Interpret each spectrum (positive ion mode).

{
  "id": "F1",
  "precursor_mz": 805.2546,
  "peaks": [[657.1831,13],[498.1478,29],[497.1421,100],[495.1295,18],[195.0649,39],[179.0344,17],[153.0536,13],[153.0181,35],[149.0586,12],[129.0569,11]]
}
Ion formula probably C38H45O19+. RT 3.5 min.
Annotated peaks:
- m/z 149.0586 C9H9O2+
- m/z 153.0181 C7H5O4+
- m/z 153.0536 C8H9O3+
- m/z 179.0344 C9H7O4+
- m/z 195.0649 C10H11O4+
- m/z 497.1421 C26H25O10+
- m/z 657.1831 C32H33O15+ loss of C6H12O4

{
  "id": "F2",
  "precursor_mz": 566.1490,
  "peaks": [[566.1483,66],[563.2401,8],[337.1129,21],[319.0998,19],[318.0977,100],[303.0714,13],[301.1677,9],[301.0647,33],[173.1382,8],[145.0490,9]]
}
Ion formula probably C25H28NO14+. RT 3.8 min.
Annotated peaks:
- m/z 145.0490 C6H9O4+
- m/z 303.0714 C12H15O9+
- m/z 318.0977 C16H16NO6+
- m/z 337.1129 C13H21O10+
- m/z 566.1483 C25H28NO14+ (precursor)

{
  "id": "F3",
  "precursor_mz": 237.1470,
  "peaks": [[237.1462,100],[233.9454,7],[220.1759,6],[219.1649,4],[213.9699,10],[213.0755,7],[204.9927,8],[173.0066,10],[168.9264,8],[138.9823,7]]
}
Ion formula probably C12H22NaO3+. This ion alone may not settle the call. RT 4.4 min.

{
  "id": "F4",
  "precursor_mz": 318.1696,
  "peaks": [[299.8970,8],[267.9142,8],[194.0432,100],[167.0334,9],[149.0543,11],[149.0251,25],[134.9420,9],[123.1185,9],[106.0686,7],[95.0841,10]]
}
Ion formula probably C18H24NO4+. RT 7.2 min.
Annotated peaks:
- m/z 95.0841 C7H11+
- m/z 167.0334 C8H7O4+ loss of C10H17N
- m/z 194.0432 C9H8NO4+ loss of C9H16

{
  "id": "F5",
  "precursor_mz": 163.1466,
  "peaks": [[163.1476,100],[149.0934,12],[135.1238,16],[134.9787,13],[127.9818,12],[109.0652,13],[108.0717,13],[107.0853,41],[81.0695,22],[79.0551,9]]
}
Ion formula C12H19+; adduct and structure open. This scan alone may not settle the call. RT 8.0 min.

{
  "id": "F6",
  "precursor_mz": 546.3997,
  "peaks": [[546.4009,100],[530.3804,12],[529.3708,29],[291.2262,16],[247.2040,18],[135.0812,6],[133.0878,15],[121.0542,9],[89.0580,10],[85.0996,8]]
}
Ion formula probably C29H56NO8+. RT 8.2 min.

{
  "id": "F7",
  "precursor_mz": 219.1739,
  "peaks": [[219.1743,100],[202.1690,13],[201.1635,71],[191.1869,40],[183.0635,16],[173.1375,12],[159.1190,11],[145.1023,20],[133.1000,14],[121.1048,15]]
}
Ion formula C15H23O+; adduct and structure open. RT 8.2 min.

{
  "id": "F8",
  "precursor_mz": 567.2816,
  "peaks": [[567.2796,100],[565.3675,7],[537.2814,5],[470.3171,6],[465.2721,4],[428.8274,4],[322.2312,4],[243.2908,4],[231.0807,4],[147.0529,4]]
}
Unknown. RT 8.7 min.

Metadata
Sample origin: Citrus sinensis
Instrument: maXis 4G
Preparation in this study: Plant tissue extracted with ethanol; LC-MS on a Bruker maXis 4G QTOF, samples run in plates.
Run details: health: Sick; material: Leaf; hlb disease rating: 3.5; genotype: rootstock: Sour Orange; strain: Parson Brown
Study: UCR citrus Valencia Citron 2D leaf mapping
